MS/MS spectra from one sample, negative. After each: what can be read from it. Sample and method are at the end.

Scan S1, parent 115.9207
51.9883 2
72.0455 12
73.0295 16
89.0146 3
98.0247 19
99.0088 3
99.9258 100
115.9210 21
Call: Formula: undetermined. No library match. RT = 497 s Collision energy 57.

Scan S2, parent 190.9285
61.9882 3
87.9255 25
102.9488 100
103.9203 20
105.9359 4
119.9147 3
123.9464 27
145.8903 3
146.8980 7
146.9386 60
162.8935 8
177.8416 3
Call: Reads as inorganic or metal-containing ion. RT = 501 s Collision energy 57.

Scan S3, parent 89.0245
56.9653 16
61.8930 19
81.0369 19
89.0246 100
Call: Tentative composition C3H5O3-. RT = 500 s Collision energy 57.

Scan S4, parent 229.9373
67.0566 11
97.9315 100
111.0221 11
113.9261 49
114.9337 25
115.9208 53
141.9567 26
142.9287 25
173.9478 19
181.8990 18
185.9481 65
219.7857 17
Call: Reads as inorganic or metal-containing ion. RT = 496 s Collision energy 57.

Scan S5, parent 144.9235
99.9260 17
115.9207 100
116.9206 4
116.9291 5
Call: Reads as inorganic or metal-containing ion. RT = 498 s Collision energy 57.

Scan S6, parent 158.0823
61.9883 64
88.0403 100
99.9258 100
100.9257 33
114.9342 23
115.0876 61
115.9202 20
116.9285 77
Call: Tentative composition C7H12NO3-. Much of the strong signal is not assigned to this ion. RT = 497 s Collision energy 57.

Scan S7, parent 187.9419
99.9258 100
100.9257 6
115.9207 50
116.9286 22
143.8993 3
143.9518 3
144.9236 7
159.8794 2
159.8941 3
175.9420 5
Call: Reads as inorganic or metal-containing ion. RT = 500 s Collision energy 57.

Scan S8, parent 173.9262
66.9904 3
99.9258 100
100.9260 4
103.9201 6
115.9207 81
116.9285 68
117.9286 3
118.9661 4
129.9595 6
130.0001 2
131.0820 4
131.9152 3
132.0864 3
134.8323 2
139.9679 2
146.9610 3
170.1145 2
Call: Reads as metal adduct ion. RT = 499 s Collision energy 57.

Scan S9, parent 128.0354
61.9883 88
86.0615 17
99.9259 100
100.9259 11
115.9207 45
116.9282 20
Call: Tentative composition C5H6NO3-. Much of the strong signal is not assigned to this ion. RT = 497 s Collision energy 57.

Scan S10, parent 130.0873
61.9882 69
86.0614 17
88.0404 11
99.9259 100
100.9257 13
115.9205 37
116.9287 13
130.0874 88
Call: Tentative composition C6H12NO2-. Much of the strong signal is not assigned to this ion. The spectrum may be mixed. RT = 497 s Collision energy 57.

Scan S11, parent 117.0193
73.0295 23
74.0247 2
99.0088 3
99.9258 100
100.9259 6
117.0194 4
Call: Tentative composition C4H5O4-. A better scan would help confirm this. The spectrum may be mixed. RT = 499 s Collision energy 57.

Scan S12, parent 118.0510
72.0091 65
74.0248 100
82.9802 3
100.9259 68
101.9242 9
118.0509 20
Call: [M-H]- of C4H9NO3, probably threonine, CC(O)C(N)C(=O)O. RT = 497 s Collision energy 57.
Chance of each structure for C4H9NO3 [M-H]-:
threonine, CC(O)C(N)C(=O)O: 0.90
2,3-dihydroxybutanamide, CC(O)C(O)C(N)=O: 0.04
none of these: 0.06
Assigned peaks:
118.0509 = precursor
74.0248 = C2H4NO2- glycinate
72.0091 = C2H2NO2- (C2H6O lost)

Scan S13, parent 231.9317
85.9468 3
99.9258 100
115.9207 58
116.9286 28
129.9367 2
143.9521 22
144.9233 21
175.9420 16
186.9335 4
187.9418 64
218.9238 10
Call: Reads as inorganic or metal-containing ion. RT = 498 s Collision energy 57.

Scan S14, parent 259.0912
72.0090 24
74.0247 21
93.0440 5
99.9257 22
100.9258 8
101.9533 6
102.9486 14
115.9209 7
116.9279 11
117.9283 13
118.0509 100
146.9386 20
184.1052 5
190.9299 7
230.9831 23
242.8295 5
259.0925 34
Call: Formula: undetermined. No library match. RT = 496 s Collision energy 57.

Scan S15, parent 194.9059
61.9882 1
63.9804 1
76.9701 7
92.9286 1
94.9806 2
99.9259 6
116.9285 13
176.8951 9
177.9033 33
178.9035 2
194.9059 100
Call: Reads as inorganic or metal-containing ion. RT = 500 s Collision energy 57.

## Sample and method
Source given for the study: Eggerthella lenta
Instrument: Thermo Q Exactive HF hybrid Orbitrap
This injection: chromatography: HILIC; ACQUITY UPLC BEH Amide (150 x 2.1mm,1.7um); arg group: R; strain: 2243; material: Bacterial culture supernatant; sample: R_2243_TP3i_2; time: 44
Data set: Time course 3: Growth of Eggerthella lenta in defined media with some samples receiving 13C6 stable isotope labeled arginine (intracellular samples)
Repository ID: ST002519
